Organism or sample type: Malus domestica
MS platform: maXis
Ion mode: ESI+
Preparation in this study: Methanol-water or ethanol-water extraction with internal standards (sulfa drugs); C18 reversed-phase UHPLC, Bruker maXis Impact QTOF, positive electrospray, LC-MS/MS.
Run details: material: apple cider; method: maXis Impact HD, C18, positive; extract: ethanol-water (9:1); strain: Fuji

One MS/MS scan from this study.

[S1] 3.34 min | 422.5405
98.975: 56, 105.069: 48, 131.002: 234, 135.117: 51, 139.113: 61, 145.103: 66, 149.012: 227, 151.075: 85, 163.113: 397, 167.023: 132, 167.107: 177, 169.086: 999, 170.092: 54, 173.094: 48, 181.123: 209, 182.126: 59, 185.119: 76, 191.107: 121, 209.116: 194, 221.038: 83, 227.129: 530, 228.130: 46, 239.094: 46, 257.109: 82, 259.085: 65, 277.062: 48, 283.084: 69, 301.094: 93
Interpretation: Fragments with one fitting formula: 163.113 C11H15O+, 139.113 C9H15O+, 135.117 C10H15+. No confident formula. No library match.
